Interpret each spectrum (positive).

{"spectrum": "F1", "charge": "1+", "pepmass": 326.2332, "mz_values": [83.0857, 107.0856, 109.1012, 111.0805, 133.1012, 137.0599, 137.0962, 149.0962, 161.0963, 165.0548, 165.0912, 175.1119, 189.0913, 193.1225, 199.1483, 203.1067, 213.1640, 217.1590, 221.1175, 225.1124, 231.1745, 235.1332, 249.1854, 253.1437, 259.1695, 277.1801, 291.1958, 309.2067], "intensity_values": [12, 7, 8, 7, 10, 9, 7, 7, 83, 7, 91, 16, 6, 94, 8, 71, 11, 28, 100, 26, 25, 15, 14, 38, 55, 35, 53, 21], "ion": ["C6H11+", "C8H11+", "C8H13+", "C7H11O+", "", "C8H9O2+", "C9H13O+", "", "C11H13O+", "C9H9O3+", "C10H13O2+", "C12H15O+", "", "C12H17O2+", "C15H19+", "", "C16H21+", "C15H21O+", "", "C12H17O4+", "C16H23O+ (loss of C2H9NO3)", "", "C16H25O2+ (loss of C2H7NO2)", "C14H21O4+ (loss of C4H11N)", "C17H23O2+ (loss of CH9NO2)", "C17H25O3+ (loss of CH7NO)", "C18H27O3+ (loss of H2O + NH3)", "C18H29O4+ (loss of NH3)"]}
Ion C18H32NO4+, likely [M+NH4]+ of C18H28O4; structure open. Observed at 10.5 min.

{"spectrum": "F2", "charge": "1+", "pepmass": 253.1439, "mz_values": [81.0702, 83.0857, 85.0649, 93.0700, 95.0857, 97.1012, 105.0702, 107.0857, 109.1013, 111.1170, 119.0857, 121.1012, 123.0806, 123.1168, 125.0961, 133.1012, 135.1171, 137.0599, 137.0962, 147.1170, 159.1170, 161.1331, 175.1113, 193.1224, 211.1489, 217.1952, 221.1174, 235.2054], "intensity_values": [52, 30, 19, 17, 82, 21, 21, 29, 71, 19, 33, 30, 21, 34, 26, 32, 20, 18, 19, 31, 22, 27, 17, 100, 17, 27, 92, 21], "ion": ["C6H9+", "C6H11+", "C5H9O+", "C7H9+", "C7H11+", "C7H13+", "C8H9+", "C8H11+", "C8H13+", "C8H15+", "C9H11+", "", "", "C9H15+", "C8H13O+", "", "C10H15+", "C8H9O2+", "C9H13O+", "C11H15+", "C12H15+ (loss of C2H6O4)", "C12H17+ (loss of C2H4O4)", "C12H15O+ (loss of C2H6O3)", "C12H17O2+ (loss of C2H4O2)", "", "", "C13H17O3+ (loss of CH4O)", ""]}
Ion C14H21O4+, likely [M+H]+ of C14H20O4; structure open. Observed at 10.5 min.

{"spectrum": "F3", "charge": "1+", "pepmass": 313.2927, "mz_values": [81.0701, 83.0857, 85.1013, 95.0856, 97.1012, 109.1012, 111.1169, 125.1325, 313.2927], "intensity_values": [4, 100, 25, 5, 45, 4, 46, 38, 14], "ion": ["C6H9+", "C6H11+", "C6H13+", "C7H11+", "C7H13+", "C8H13+", "C8H15+", "C9H17+", "C20H41S+ (precursor)"]}
Tentative composition C20H41S+. Observed at 10.6 min.

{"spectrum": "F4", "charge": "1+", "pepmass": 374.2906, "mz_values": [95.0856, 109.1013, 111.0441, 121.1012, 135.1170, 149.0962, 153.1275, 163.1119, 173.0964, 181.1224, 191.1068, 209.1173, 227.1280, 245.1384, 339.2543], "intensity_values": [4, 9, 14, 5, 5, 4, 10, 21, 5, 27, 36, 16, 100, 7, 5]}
Ion C20H40NO5+, likely [M+NH4]+ of C20H36O5; structure open. Much of the strong signal is not assigned to this ion. Observed at 10.6 min.

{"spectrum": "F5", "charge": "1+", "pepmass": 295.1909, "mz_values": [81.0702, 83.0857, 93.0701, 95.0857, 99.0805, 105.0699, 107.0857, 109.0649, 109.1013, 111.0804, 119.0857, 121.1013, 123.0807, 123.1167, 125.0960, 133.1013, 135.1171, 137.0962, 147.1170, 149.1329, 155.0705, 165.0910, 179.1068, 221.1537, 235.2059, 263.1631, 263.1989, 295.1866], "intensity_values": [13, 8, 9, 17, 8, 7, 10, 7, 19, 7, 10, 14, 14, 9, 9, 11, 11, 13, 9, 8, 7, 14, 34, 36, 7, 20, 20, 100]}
Neutral losses: C6H10O4 to 149.1329. By mass alone: 155.0705 C8H11O3+, 149.1329 C11H17+, 147.1170 C11H15+, 137.0962 C9H13O+, 135.1171 C10H15+, 125.0960 C8H13O+, 123.1167 C9H15+, 119.0857 C9H11+, 111.0804 C7H11O+, 109.1013 C8H13+, 109.0649 C7H9O+, 107.0857 C8H11+, 105.0699 C8H9+, 99.0805 C6H11O+, 95.0857 C7H11+, 93.0701 C7H9+, 83.0857 C6H11+, 81.0702 C6H9+. Observed at 10.7 min.

{"spectrum": "F6", "charge": "1+", "pepmass": 313.2928, "mz_values": [81.0700, 83.0857, 85.1013, 95.0855, 97.1012, 109.1011, 111.1168, 125.1325, 169.1012, 211.1482, 225.1639, 267.2107, 313.2932], "intensity_values": [8, 100, 25, 9, 47, 6, 46, 40, 8, 13, 11, 13, 20], "ion": ["C6H9+", "C6H11+", "C6H13+", "C7H11+", "C7H13+", "C8H13+", "C8H15+", "C9H17+", "", "", "", "", "C20H41S+ (precursor)"]}
Tentative composition C20H41S+. Observed at 10.7 min.

{"spectrum": "F7", "charge": "1+", "pepmass": 309.2065, "mz_values": [81.0700, 83.0857, 95.0490, 95.0855, 107.0856, 109.1013, 115.0390, 119.0858, 121.1012, 123.0805, 123.1170, 133.1012, 135.1169, 137.0598, 147.1169, 149.1324, 151.1116, 175.0755, 175.1117, 179.1069, 193.1224, 221.1170, 235.1121, 253.1220, 253.1443, 277.1803, 277.2157, 281.2111], "intensity_values": [45, 34, 26, 55, 51, 68, 65, 33, 46, 39, 30, 35, 27, 85, 32, 35, 26, 50, 34, 29, 81, 86, 100, 61, 34, 71, 41, 26], "ion": ["C6H9+", "C6H11+", "C6H7O+", "C7H11+", "C8H11+", "C8H13+", "C5H7O3+", "C9H11+", "", "", "C9H15+", "", "C10H15+", "C8H9O2+", "C11H15+", "C11H17+", "C10H15O+", "", "C12H15O+", "C11H15O2+", "C12H17O2+", "C13H17O3+ (loss of C5H12O)", "", "", "C14H21O4+ (loss of C4H8)", "C17H25O3+ (loss of CH4O)", "", "C17H29O3+ (loss of CO)"]}
The ion is C18H29O4+. Observed at 10.7 min.

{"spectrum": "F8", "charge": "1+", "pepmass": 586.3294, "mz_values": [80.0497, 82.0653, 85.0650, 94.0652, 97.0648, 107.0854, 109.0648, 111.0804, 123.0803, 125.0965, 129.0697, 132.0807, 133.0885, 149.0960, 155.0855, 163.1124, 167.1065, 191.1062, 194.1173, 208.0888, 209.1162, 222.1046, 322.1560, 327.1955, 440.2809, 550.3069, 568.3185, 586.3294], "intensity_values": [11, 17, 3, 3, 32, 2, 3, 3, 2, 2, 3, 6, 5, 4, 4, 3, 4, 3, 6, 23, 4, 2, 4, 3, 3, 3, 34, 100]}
Neutral losses: H2O to 568.3185. Formula candidates: C33H49NO6P+ (score 0.76, explains 96%); C35H44N3O5+ (score 0.21, explains 100%). Under C33H49NO6P+: main product ions: 568.3185 C33H47NO5P+, 550.3069 C33H45NO4P+, 327.1955 C21H27O3+, 322.1560 C17H25NO3P+, 194.1173 C11H16NO2+, 191.1062 C12H15O2+, 167.1065 C10H15O2+, 163.1124 C11H15O+, 155.0855 C12H11+, 132.0807 C9H10N+, 129.0697 C10H9+, 125.0965 C8H13O+, 111.0804 C7H11O+, 109.0648 C7H9O+, 107.0854 C8H11+, 97.0648 C6H9O+, 94.0652 C6H8N+, 85.0650 C5H9O+, 82.0653 C5H8N+, 80.0497 C5H6N+. Observed at 10.9 min.

{"spectrum": "F9", "charge": "1+", "pepmass": 380.3372, "mz_values": [85.1013, 89.0598, 107.0703, 133.0860, 151.0966, 177.1122, 195.1227, 257.2477, 363.3107], "intensity_values": [16, 100, 6, 42, 5, 10, 36, 4, 39], "ion": ["C6H13+", "", "C4H11O3+", "", "C6H15O4+", "", "C8H19O5+", "", "C20H43O5+ (loss of NH3)"]}
[M+NH4]+ of C20H42O5; probably 3,6,9,12-Tetraoxatetracosan-1-ol, CCCCCCCCCCCCOCCOCCOCCOCCO or a near isomer. Likely class: Organooxygen compounds. Observed at 10.9 min.
Structure candidates for C20H42O5 [M+NH4]+, most likely first: 3,6,9,12-Tetraoxatetracosan-1-ol, CCCCCCCCCCCCOCCOCCOCCOCCO (0.83); 2-[2-[2-[2-(3-methylundecoxy)ethoxy]ethoxy]ethoxy]ethanol, CCCCCCCCC(C)CCOCCOCCOCCOCCO (0.06); something else (0.11)

{"spectrum": "F10", "charge": "1+", "pepmass": 350.3269, "mz_values": [85.1013, 89.0598, 107.0703, 133.0860, 151.0966, 333.3004], "intensity_values": [23, 74, 5, 15, 100, 5], "ion": ["C6H13+", "", "C4H11O3+", "", "C6H15O4+", "C19H41O4+ (loss of NH3)"]}
[M+NH4]+ of C19H40O4; a weak lead is 2-[2-(2-tridecoxyethoxy)ethoxy]ethanol, CCCCCCCCCCCCCOCCOCCOCCO or something close to it. Likely class: Organooxygen compounds. Observed at 11.0 min.
Structure candidates for C19H40O4 [M+NH4]+, most likely first: 2-[2-(2-tridecoxyethoxy)ethoxy]ethanol, CCCCCCCCCCCCCOCCOCCOCCO (0.57); something else (0.43)

{"spectrum": "F11", "charge": "1+", "pepmass": 482.4059, "mz_values": [83.0494, 85.0649, 85.1014, 89.0598, 95.0857, 107.0857, 109.0650, 109.1015, 111.0804, 117.0913, 119.0854, 121.1013, 123.0807, 125.0961, 133.0860, 133.1008, 135.0806, 151.1121, 167.1070, 171.1745, 177.1127, 207.1379, 227.2007, 229.2163, 283.1753, 415.2886, 433.2939, 465.3790], "intensity_values": [17, 8, 23, 100, 8, 10, 8, 6, 6, 14, 6, 6, 8, 7, 68, 9, 5, 7, 6, 7, 23, 8, 16, 17, 41, 9, 6, 15], "ion": ["C5H7O+", "C5H9O+", "C6H13+", "", "C7H11+", "C8H11+", "C7H9O+", "C8H13+", "C7H11O+", "C6H13O2+", "C9H11+", "", "", "C8H13O+", "", "", "", "C10H15O+", "C10H15O2+", "C11H23O+", "", "C13H19O2+", "C14H27O2+", "C14H29O2+", "C12H27O7+", "", "", "C25H53O7+ (loss of NH3)"]}
Ion C25H56NO7+, likely [M+NH4]+ of C25H52O7; structure open. A better scan would help confirm this. Observed at 11.0 min.
Structure candidates for C25H52O7 [M+NH4]+, most likely first: CCCCCCCCCCCCCOCCOCCOCCOCCOCCOCCO (0.22); CCCCCCCCCCCC(C)OCCOCCOCCOCCOCCOCCO (in silico) (0.06); something else (0.72)

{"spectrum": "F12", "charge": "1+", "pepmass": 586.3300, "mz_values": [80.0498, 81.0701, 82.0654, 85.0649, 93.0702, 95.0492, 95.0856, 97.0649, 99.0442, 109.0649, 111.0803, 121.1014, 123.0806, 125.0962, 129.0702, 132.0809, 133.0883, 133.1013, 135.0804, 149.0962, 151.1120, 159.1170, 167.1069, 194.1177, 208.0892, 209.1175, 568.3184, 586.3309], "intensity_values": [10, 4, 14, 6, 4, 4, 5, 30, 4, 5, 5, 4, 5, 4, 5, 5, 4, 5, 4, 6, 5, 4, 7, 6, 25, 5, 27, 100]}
Neutral losses: H2O to 568.3184. Formula candidates: C33H49NO6P+ (score 0.87, explains 100%). Under C33H49NO6P+: assigned ions: 568.3184 C33H47NO5P+, 209.1175 C12H17O3+, 194.1177 C11H16NO2+, 167.1069 C10H15O2+, 159.1170 C12H15+, 151.1120 C10H15O+, 132.0809 C9H10N+, 129.0702 C10H9+, 125.0962 C8H13O+, 111.0803 C7H11O+, 109.0649 C7H9O+, 99.0442 C5H7O2+, 97.0649 C6H9O+, 95.0856 C7H11+, 95.0492 C6H7O+, 93.0702 C7H9+, 85.0649 C5H9O+, 82.0654 C5H8N+, 81.0701 C6H9+, 80.0498 C5H6N+. Observed at 11.0 min.

{"spectrum": "F13", "charge": "1+", "pepmass": 350.3271, "mz_values": [85.1014, 89.0599, 107.0704, 133.0860, 151.0967, 333.3004], "intensity_values": [14, 82, 5, 17, 100, 7], "ion": ["C6H13+", "", "C4H11O3+", "", "C6H15O4+", "C19H41O4+ (loss of NH3)"]}
[M+NH4]+ of C19H40O4; a weak lead is 2-[2-(2-tridecoxyethoxy)ethoxy]ethanol, CCCCCCCCCCCCCOCCOCCOCCO or something close to it. Likely class: Organooxygen compounds. Observed at 11.1 min.
Structure candidates for C19H40O4 [M+NH4]+, most likely first: 2-[2-(2-tridecoxyethoxy)ethoxy]ethanol, CCCCCCCCCCCCCOCCOCCOCCO (0.57); something else (0.43)

{"spectrum": "F14", "charge": "1+", "pepmass": 333.3004, "mz_values": [85.1014, 89.0598, 91.0544, 107.0702, 119.0862, 121.1013, 133.0860, 151.0966, 173.1326, 273.2215, 301.2165], "intensity_values": [33, 100, 11, 4, 4, 5, 13, 48, 4, 6, 10], "ion": ["C6H13+", "", "C7H7+", "C4H11O3+", "C9H11+", "", "", "C6H15O4+", "", "", ""]}
[M+H]+ of C19H40O4; a weak lead is 2-[2-(2-tridecoxyethoxy)ethoxy]ethanol, CCCCCCCCCCCCCOCCOCCOCCO or something close to it. Likely class: Organooxygen compounds. Observed at 11.1 min.
Structure candidates for C19H40O4 [M+H]+, most likely first: 2-[2-(2-tridecoxyethoxy)ethoxy]ethanol, CCCCCCCCCCCCCOCCOCCOCCO (0.59); 2-[2-[2-(11-methyldodecoxy)ethoxy]ethoxy]ethanol, CC(C)CCCCCCCCCCOCCOCCOCCO (0.04); something else (0.37)

{"spectrum": "F15", "charge": "1+", "pepmass": 658.5108, "mz_values": [85.0651, 85.1014, 87.0443, 89.0599, 93.0701, 95.0493, 95.0855, 99.0443, 107.0859, 109.0653, 111.0806, 113.0599, 117.0912, 121.1017, 123.0810, 125.0962, 127.0756, 133.0860, 145.1017, 149.0963, 151.1118, 153.0916, 165.0916, 167.1073, 175.1126, 177.1125, 251.1637, 271.2642], "intensity_values": [10, 14, 6, 100, 8, 10, 6, 6, 6, 12, 12, 6, 8, 5, 6, 12, 5, 52, 6, 9, 7, 7, 7, 7, 7, 17, 6, 8], "ion": ["C5H9O+", "C6H13+", "C4H7O2+", "C4H9O2+", "C7H9+", "C6H7O+", "C7H11+", "C5H7O2+", "C8H11+", "C7H9O+", "C7H11O+", "C6H9O2+", "C6H13O2+", "", "", "C8H13O+", "C7H11O2+", "", "C11H13+", "", "C10H15O+", "C9H13O2+", "C10H13O2+", "C10H15O2+", "C12H15O+", "C8H17O4+", "C15H23O3+", "C17H35O2+"]}
Ion C33H72NO11+, likely [M+NH4]+ of C33H68O11; structure open. Likely class: Organooxygen compounds. Observed at 11.1 min.
Structure candidates for C33H68O11 [M+NH4]+, most likely first: C13-Alcohol-10-ethoxylate, CCCCCCCCCCCCCOCCOCCOCCOCCOCCOCCOCCOCCOCCOCCO (0.20); something else (0.80)

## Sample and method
Source given for the study: environmental samples
Instrument: Q Exactive
Preparation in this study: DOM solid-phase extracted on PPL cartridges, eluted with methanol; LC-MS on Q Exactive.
This injection: extract: PPL solid-phase extraction, methanol; setting: water depth 2 m; material: seawater dissolved organic matter (PPL extract)
Study: DOM - Patagonia Fjord
